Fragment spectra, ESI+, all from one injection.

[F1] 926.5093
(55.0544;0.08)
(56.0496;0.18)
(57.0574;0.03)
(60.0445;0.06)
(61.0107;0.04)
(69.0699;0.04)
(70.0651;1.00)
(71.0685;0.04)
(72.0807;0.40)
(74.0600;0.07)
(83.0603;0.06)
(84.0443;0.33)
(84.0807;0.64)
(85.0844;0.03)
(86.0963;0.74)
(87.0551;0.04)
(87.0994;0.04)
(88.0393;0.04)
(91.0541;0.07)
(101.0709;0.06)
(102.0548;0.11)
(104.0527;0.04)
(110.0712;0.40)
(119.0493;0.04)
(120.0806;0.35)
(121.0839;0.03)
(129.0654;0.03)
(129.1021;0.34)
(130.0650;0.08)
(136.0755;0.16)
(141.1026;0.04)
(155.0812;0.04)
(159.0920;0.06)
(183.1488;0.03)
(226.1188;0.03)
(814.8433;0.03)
Fragments with one fitting formula: 159.0920 C10H11N2+, 136.0755 C8H10NO+, 130.0650 C9H8N+, 129.1021 C6H13N2O+, 120.0806 C8H10N+, 110.0712 C5H8N3+, 102.0548 C4H8NO2+, 101.0709 C4H9N2O+, 91.0541 C7H7+, 86.0963 C5H12N+, 84.0807 C5H10N+, 84.0443 C4H6NO+, 83.0603 C4H7N2+, 74.0600 C3H8NO+, 72.0807 C4H10N+, 70.0651 C4H8N+, 60.0445 C2H6NO+, 56.0496 C3H6N+, 55.0544 C4H7+. No formula scored well. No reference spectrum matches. tR 5.0 min.

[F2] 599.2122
(65.0386;0.07) [C5H5+]
(81.0698;0.05) [C6H9+]
(93.0336;0.10) [C6H5O+]
(110.0360;0.04)
(125.0597;0.11) [C7H9O2+]
(137.0595;0.10) [C8H9O2+]
(151.0390;0.34) [C8H7O3+]
(153.0541;0.17) [C8H9O3+]
(153.1131;0.04)
(161.0602;0.04) [C10H9O2+]
(191.0694;0.04) [C11H11O3+]
(224.0821;0.05)
(225.0905;0.07) [C15H13O2+]
(233.0789;0.04)
(239.0686;0.08)
(253.0849;0.25) [C16H13O3+]
(255.9076;0.03)
(267.1020;0.06) [C17H15O3+]
(270.0884;0.04)
(281.0801;0.10) [C17H13O4+]
(282.0874;0.06)
(283.0981;0.04)
(284.1036;0.04)
(285.1115;0.11) [C17H17O4+]
(295.0957;0.10) [C18H15O4+]
(313.1071;0.32) [C18H17O5+]
(327.1217;0.17) [C19H19O5+]
(341.1021;0.14) [C19H17O6+]
(355.1166;0.20) [C20H19O6+]
(373.1269;1.00) [C20H21O7+]
(385.1276;0.27) [C21H21O7+]
Best ion formula, uncertain: C31H35O12+. Estimated probability 0.78. tR 5.0 min.

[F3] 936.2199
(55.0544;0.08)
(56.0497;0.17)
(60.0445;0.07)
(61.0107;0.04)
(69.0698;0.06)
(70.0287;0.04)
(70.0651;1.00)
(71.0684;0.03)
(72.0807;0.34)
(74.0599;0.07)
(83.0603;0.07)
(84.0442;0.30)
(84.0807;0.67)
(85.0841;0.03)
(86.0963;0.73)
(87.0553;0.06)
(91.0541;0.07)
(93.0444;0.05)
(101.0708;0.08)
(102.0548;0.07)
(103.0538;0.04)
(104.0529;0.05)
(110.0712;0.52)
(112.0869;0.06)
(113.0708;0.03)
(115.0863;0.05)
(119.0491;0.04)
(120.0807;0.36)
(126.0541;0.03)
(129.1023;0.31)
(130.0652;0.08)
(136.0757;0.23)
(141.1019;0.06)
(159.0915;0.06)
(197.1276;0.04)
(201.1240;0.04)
Fragments with one fitting formula: 159.0915 C10H11N2+, 141.1019 C7H13N2O+, 136.0757 C8H10NO+, 130.0652 C9H8N+, 129.1023 C6H13N2O+, 120.0807 C8H10N+, 112.0869 C5H10N3+, 110.0712 C5H8N3+, 102.0548 C4H8NO2+, 101.0708 C4H9N2O+, 91.0541 C7H7+, 87.0553 C3H7N2O+, 86.0963 C5H12N+, 84.0807 C5H10N+, 84.0442 C4H6NO+, 83.0603 C4H7N2+, 74.0599 C3H8NO+, 72.0807 C4H10N+, 70.0651 C4H8N+, 69.0698 C5H9+, 60.0445 C2H6NO+, 56.0497 C3H6N+, 55.0544 C4H7+. No formula scored well. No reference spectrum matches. tR 5.1 min.

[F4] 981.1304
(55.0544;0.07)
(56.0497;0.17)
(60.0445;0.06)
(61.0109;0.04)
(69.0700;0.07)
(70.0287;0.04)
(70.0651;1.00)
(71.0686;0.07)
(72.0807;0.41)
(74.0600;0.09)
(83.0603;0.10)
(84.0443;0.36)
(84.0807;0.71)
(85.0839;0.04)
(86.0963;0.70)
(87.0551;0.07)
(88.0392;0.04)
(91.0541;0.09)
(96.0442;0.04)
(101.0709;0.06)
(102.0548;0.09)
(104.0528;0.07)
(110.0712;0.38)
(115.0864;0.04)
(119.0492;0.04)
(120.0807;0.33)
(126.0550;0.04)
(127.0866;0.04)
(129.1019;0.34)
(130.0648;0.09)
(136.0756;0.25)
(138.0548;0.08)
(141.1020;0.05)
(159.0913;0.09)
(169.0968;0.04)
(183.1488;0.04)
Fragments with one fitting formula: 159.0913 C10H11N2+, 141.1020 C7H13N2O+, 138.0548 C7H8NO2+, 136.0756 C8H10NO+, 130.0648 C9H8N+, 129.1019 C6H13N2O+, 120.0807 C8H10N+, 110.0712 C5H8N3+, 102.0548 C4H8NO2+, 101.0709 C4H9N2O+, 91.0541 C7H7+, 87.0551 C3H7N2O+, 86.0963 C5H12N+, 84.0807 C5H10N+, 84.0443 C4H6NO+, 83.0603 C4H7N2+, 74.0600 C3H8NO+, 72.0807 C4H10N+, 70.0651 C4H8N+, 69.0700 C5H9+, 60.0445 C2H6NO+, 56.0497 C3H6N+, 55.0544 C4H7+. No formula scored well. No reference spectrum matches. tR 5.1 min.

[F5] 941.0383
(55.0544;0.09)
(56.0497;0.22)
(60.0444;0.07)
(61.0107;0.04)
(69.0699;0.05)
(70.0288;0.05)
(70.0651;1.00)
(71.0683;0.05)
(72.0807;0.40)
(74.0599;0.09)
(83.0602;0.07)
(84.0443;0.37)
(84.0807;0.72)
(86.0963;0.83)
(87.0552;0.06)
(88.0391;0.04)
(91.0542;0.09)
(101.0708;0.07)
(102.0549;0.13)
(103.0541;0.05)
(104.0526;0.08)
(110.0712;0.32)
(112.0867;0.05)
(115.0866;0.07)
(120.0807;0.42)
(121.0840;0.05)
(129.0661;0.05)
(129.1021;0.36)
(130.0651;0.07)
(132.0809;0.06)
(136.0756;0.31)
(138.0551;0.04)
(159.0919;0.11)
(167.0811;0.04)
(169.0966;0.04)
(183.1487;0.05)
Fragments with one fitting formula: 159.0919 C10H11N2+, 136.0756 C8H10NO+, 132.0809 C9H10N+, 130.0651 C9H8N+, 129.1021 C6H13N2O+, 129.0661 C5H9N2O2+, 120.0807 C8H10N+, 115.0866 C5H11N2O+, 110.0712 C5H8N3+, 102.0549 C4H8NO2+, 101.0708 C4H9N2O+, 91.0542 C7H7+, 87.0552 C3H7N2O+, 86.0963 C5H12N+, 84.0807 C5H10N+, 84.0443 C4H6NO+, 83.0602 C4H7N2+, 74.0599 C3H8NO+, 72.0807 C4H10N+, 70.0651 C4H8N+, 69.0699 C5H9+, 60.0444 C2H6NO+, 56.0497 C3H6N+, 55.0544 C4H7+. No formula scored well. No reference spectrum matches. tR 5.1 min.

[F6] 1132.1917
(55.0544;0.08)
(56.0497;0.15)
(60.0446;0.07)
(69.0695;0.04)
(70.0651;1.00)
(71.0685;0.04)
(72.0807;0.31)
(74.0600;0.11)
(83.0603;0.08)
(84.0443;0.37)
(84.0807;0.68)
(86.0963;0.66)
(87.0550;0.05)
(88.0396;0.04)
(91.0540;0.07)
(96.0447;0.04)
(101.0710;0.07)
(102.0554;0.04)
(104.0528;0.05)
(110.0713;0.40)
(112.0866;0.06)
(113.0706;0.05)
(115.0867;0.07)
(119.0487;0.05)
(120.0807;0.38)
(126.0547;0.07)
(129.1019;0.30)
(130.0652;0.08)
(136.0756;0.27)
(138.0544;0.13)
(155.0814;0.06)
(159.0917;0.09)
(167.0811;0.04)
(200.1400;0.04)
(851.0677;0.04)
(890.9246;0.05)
Fragments with one fitting formula: 159.0917 C10H11N2+, 155.0814 C7H11N2O2+, 138.0544 C7H8NO2+, 136.0756 C8H10NO+, 130.0652 C9H8N+, 129.1019 C6H13N2O+, 126.0547 C6H8NO2+, 120.0807 C8H10N+, 115.0867 C5H11N2O+, 112.0866 C5H10N3+, 110.0713 C5H8N3+, 101.0710 C4H9N2O+, 91.0540 C7H7+, 86.0963 C5H12N+, 84.0807 C5H10N+, 84.0443 C4H6NO+, 83.0603 C4H7N2+, 74.0600 C3H8NO+, 72.0807 C4H10N+, 70.0651 C4H8N+, 60.0446 C2H6NO+, 56.0497 C3H6N+, 55.0544 C4H7+. No formula scored well. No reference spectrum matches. tR 5.1 min.

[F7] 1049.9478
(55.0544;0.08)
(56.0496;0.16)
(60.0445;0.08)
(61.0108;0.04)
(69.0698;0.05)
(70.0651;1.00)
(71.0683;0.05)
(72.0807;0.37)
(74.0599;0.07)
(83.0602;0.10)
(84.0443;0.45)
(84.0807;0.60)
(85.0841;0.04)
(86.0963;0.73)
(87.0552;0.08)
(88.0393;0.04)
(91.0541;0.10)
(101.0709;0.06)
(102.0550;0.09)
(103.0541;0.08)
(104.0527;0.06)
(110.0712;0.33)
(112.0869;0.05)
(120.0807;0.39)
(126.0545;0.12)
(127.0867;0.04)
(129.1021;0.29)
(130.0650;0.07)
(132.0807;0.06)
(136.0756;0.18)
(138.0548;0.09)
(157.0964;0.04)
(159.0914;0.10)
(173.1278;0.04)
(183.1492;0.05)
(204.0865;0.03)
Fragments with one fitting formula: 159.0914 C10H11N2+, 138.0548 C7H8NO2+, 136.0756 C8H10NO+, 132.0807 C9H10N+, 130.0650 C9H8N+, 129.1021 C6H13N2O+, 126.0545 C6H8NO2+, 120.0807 C8H10N+, 112.0869 C5H10N3+, 110.0712 C5H8N3+, 103.0541 C8H7+, 102.0550 C4H8NO2+, 101.0709 C4H9N2O+, 91.0541 C7H7+, 87.0552 C3H7N2O+, 86.0963 C5H12N+, 84.0807 C5H10N+, 84.0443 C4H6NO+, 83.0602 C4H7N2+, 74.0599 C3H8NO+, 72.0807 C4H10N+, 70.0651 C4H8N+, 69.0698 C5H9+, 60.0445 C2H6NO+, 56.0496 C3H6N+, 55.0544 C4H7+. No formula scored well. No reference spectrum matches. tR 5.1 min.

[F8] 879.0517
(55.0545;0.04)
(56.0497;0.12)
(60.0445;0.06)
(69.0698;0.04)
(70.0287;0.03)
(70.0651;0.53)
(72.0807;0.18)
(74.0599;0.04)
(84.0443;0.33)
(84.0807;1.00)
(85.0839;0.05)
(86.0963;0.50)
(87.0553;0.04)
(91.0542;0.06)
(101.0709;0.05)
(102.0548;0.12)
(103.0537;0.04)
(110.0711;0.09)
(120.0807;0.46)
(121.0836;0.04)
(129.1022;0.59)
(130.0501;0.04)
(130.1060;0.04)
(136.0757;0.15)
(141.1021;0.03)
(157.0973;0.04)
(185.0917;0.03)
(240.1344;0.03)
Fragments with one fitting formula: 136.0757 C8H10NO+, 129.1022 C6H13N2O+, 120.0807 C8H10N+, 110.0711 C5H8N3+, 102.0548 C4H8NO2+, 101.0709 C4H9N2O+, 91.0542 C7H7+, 86.0963 C5H12N+, 84.0807 C5H10N+, 84.0443 C4H6NO+, 72.0807 C4H10N+, 70.0651 C4H8N+, 60.0445 C2H6NO+, 56.0497 C3H6N+. No formula scored well. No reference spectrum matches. tR 5.1 min.

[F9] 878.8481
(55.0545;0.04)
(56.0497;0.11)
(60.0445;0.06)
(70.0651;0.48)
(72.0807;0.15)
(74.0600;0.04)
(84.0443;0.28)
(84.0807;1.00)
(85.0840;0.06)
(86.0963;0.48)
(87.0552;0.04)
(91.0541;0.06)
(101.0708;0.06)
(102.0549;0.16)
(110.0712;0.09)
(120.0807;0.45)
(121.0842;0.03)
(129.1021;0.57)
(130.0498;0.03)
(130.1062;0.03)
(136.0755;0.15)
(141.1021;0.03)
Fragments with one fitting formula: 136.0755 C8H10NO+, 129.1021 C6H13N2O+, 120.0807 C8H10N+, 110.0712 C5H8N3+, 102.0549 C4H8NO2+, 101.0708 C4H9N2O+, 91.0541 C7H7+, 86.0963 C5H12N+, 84.0807 C5H10N+, 84.0443 C4H6NO+, 72.0807 C4H10N+, 70.0651 C4H8N+, 60.0445 C2H6NO+, 56.0497 C3H6N+. No formula scored well. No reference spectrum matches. tR 5.1 min.

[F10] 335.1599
(55.0544;0.84) [C4H7+]
(59.0494;0.13) [C3H7O+]
(67.0543;0.12) [C5H7+]
(79.0541;0.26) [C6H7+]
(81.0334;0.19) [C5H5O+]
(81.0702;0.16) [C6H9+]
(83.0490;0.57) [C5H7O+]
(91.0542;0.23) [C7H7+]
(93.0698;0.17) [C7H9+]
(95.0854;0.11) [C7H11+]
(101.0596;0.92) [C5H9O2+]
(105.0698;0.17) [C8H9+]
(107.0855;0.13) [C8H11+]
(111.0439;0.80) [C6H7O2+]
(117.0700;0.14) [C9H9+]
(119.0853;0.22) [C9H11+]
(121.0647;0.29) [C8H9O+]
(129.0546;0.40) [C6H9O3+]
(131.0857;0.09) [C10H11+]
(133.1009;0.09) [C10H13+]
(147.0802;0.29) [C10H11O+]
(173.1324;0.12) [C13H17+]
(181.0858;0.23) [C10H13O3+]
(189.1637;0.09) [C14H21+]
(191.1428;0.18) [C13H19O+]
(193.0858;0.10) [C11H13O3+]
(215.1431;0.08) [C15H19O+]
(229.1333;0.29) [C14H17N2O+]
(243.1130;0.15) [C14H15N2O2+]
(257.1281;1.00) [C15H17N2O2+]
(285.1229;0.62) [C16H17N2O3+]
(299.1998;0.10)
(303.1334;0.82) [C16H19N2O4+]
(317.1494;0.08) [C17H21N2O4+]
(317.2088;0.14)
(335.1596;0.08) [C17H23N2O5+ precursor]
Ion C17H23N2O5+, likely [M+H]+ of C17H22N2O5; structure open. This scan alone may not settle the call. Estimated probability 0.72. tR 5.1 min.

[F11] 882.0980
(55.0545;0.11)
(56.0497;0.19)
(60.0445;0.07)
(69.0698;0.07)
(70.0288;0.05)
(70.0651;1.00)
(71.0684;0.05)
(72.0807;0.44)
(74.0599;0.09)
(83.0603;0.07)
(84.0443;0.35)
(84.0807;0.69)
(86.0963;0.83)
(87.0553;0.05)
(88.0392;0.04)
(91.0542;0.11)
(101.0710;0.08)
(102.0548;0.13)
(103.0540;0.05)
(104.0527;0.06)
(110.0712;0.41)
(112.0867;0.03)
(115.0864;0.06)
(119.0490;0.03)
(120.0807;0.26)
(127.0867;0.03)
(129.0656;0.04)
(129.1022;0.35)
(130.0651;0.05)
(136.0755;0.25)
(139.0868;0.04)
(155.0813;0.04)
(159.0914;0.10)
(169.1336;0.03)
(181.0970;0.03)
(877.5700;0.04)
Fragments with one fitting formula: 159.0914 C10H11N2+, 136.0755 C8H10NO+, 129.1022 C6H13N2O+, 120.0807 C8H10N+, 115.0864 C5H11N2O+, 110.0712 C5H8N3+, 103.0540 C8H7+, 102.0548 C4H8NO2+, 101.0710 C4H9N2O+, 91.0542 C7H7+, 87.0553 C3H7N2O+, 86.0963 C5H12N+, 84.0807 C5H10N+, 84.0443 C4H6NO+, 83.0603 C4H7N2+, 74.0599 C3H8NO+, 72.0807 C4H10N+, 70.0651 C4H8N+, 69.0698 C5H9+, 60.0445 C2H6NO+, 56.0497 C3H6N+, 55.0545 C4H7+. No formula scored well. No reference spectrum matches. tR 5.1 min.

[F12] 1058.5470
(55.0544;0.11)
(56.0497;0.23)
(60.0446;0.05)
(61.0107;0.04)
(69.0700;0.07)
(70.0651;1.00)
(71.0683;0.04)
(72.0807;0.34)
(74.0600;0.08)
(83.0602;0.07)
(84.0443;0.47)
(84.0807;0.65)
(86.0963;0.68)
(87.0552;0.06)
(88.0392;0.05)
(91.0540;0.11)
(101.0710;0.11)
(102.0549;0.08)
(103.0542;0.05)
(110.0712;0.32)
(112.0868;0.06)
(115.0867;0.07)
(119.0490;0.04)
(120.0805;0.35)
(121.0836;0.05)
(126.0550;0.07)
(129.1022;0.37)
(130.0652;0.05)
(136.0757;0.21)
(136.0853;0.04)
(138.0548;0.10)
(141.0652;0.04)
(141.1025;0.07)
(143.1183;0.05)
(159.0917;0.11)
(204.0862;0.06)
Fragments with one fitting formula: 159.0917 C10H11N2+, 143.1183 C7H15N2O+, 141.1025 C7H13N2O+, 138.0548 C7H8NO2+, 136.0757 C8H10NO+, 129.1022 C6H13N2O+, 126.0550 C6H8NO2+, 120.0805 C8H10N+, 115.0867 C5H11N2O+, 112.0868 C5H10N3+, 110.0712 C5H8N3+, 102.0549 C4H8NO2+, 101.0710 C4H9N2O+, 91.0540 C7H7+, 88.0392 C3H6NO2+, 87.0552 C3H7N2O+, 86.0963 C5H12N+, 84.0807 C5H10N+, 84.0443 C4H6NO+, 83.0602 C4H7N2+, 74.0600 C3H8NO+, 72.0807 C4H10N+, 70.0651 C4H8N+, 69.0700 C5H9+, 60.0446 C2H6NO+, 56.0497 C3H6N+, 55.0544 C4H7+. No formula scored well. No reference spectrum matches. tR 5.1 min.

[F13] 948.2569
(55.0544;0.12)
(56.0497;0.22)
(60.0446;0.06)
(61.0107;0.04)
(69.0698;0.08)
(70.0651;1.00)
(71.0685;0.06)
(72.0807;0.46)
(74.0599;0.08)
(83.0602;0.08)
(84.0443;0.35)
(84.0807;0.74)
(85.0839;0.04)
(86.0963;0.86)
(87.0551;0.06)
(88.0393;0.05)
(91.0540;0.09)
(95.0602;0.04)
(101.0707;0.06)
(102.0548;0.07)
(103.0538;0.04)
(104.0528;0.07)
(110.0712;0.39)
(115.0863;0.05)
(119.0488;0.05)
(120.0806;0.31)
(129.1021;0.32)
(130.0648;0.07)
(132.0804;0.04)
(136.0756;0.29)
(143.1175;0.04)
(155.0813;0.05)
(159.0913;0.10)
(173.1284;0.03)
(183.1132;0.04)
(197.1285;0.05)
Fragments with one fitting formula: 159.0913 C10H11N2+, 136.0756 C8H10NO+, 130.0648 C9H8N+, 129.1021 C6H13N2O+, 120.0806 C8H10N+, 115.0863 C5H11N2O+, 110.0712 C5H8N3+, 102.0548 C4H8NO2+, 101.0707 C4H9N2O+, 91.0540 C7H7+, 88.0393 C3H6NO2+, 87.0551 C3H7N2O+, 86.0963 C5H12N+, 84.0807 C5H10N+, 84.0443 C4H6NO+, 83.0602 C4H7N2+, 74.0599 C3H8NO+, 72.0807 C4H10N+, 70.0651 C4H8N+, 69.0698 C5H9+, 60.0446 C2H6NO+, 56.0497 C3H6N+, 55.0544 C4H7+. No formula scored well. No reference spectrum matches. tR 5.1 min.

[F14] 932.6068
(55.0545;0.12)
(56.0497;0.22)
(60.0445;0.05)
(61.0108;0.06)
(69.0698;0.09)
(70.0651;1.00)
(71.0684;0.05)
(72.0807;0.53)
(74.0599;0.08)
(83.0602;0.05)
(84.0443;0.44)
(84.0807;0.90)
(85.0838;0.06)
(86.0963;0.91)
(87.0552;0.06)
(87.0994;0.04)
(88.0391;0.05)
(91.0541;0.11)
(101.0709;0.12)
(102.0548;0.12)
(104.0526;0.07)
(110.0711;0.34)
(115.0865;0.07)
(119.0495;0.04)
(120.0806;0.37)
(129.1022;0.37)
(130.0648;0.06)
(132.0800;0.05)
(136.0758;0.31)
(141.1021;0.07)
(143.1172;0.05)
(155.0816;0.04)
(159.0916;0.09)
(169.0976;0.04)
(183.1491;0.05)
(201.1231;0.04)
Fragments with one fitting formula: 159.0916 C10H11N2+, 141.1021 C7H13N2O+, 136.0758 C8H10NO+, 130.0648 C9H8N+, 129.1022 C6H13N2O+, 120.0806 C8H10N+, 115.0865 C5H11N2O+, 110.0711 C5H8N3+, 102.0548 C4H8NO2+, 101.0709 C4H9N2O+, 91.0541 C7H7+, 87.0552 C3H7N2O+, 86.0963 C5H12N+, 84.0807 C5H10N+, 84.0443 C4H6NO+, 83.0602 C4H7N2+, 74.0599 C3H8NO+, 72.0807 C4H10N+, 70.0651 C4H8N+, 69.0698 C5H9+, 60.0445 C2H6NO+, 56.0497 C3H6N+, 55.0545 C4H7+. No formula scored well. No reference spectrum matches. tR 5.1 min.

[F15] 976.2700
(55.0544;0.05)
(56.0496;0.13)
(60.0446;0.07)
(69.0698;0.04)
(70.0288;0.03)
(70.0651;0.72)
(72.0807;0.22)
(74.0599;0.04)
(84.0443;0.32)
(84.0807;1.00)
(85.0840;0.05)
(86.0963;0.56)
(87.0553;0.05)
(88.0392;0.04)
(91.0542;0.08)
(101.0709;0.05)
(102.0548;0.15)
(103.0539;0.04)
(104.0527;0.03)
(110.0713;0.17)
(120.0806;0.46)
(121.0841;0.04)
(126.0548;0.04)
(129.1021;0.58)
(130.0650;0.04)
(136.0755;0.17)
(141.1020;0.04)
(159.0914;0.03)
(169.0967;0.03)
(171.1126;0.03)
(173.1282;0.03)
Fragments with one fitting formula: 136.0755 C8H10NO+, 129.1021 C6H13N2O+, 120.0806 C8H10N+, 110.0713 C5H8N3+, 102.0548 C4H8NO2+, 101.0709 C4H9N2O+, 91.0542 C7H7+, 86.0963 C5H12N+, 84.0807 C5H10N+, 84.0443 C4H6NO+, 72.0807 C4H10N+, 70.0651 C4H8N+, 60.0446 C2H6NO+, 56.0496 C3H6N+, 55.0544 C4H7+. No formula scored well. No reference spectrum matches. tR 5.1 min.

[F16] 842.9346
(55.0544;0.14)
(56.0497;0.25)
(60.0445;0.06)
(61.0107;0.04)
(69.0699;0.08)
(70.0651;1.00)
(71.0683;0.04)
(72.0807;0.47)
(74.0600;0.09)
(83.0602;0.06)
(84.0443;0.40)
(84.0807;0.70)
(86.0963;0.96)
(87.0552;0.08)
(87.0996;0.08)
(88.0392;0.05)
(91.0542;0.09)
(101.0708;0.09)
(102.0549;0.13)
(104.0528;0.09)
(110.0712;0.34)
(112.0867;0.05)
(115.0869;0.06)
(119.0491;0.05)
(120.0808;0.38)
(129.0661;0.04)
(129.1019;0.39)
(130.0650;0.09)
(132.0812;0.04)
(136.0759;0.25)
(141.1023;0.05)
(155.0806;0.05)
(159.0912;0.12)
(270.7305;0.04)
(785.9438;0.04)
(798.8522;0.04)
Fragments with one fitting formula: 159.0912 C10H11N2+, 136.0759 C8H10NO+, 130.0650 C9H8N+, 129.1019 C6H13N2O+, 120.0808 C8H10N+, 115.0869 C5H11N2O+, 110.0712 C5H8N3+, 102.0549 C4H8NO2+, 101.0708 C4H9N2O+, 91.0542 C7H7+, 87.0552 C3H7N2O+, 86.0963 C5H12N+, 84.0807 C5H10N+, 84.0443 C4H6NO+, 83.0602 C4H7N2+, 74.0600 C3H8NO+, 72.0807 C4H10N+, 70.0651 C4H8N+, 69.0699 C5H9+, 60.0445 C2H6NO+, 56.0497 C3H6N+, 55.0544 C4H7+. No formula scored well. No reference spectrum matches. tR 5.2 min.

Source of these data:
Source: Mus musculus
MS platform: Q Exactive
Dataset: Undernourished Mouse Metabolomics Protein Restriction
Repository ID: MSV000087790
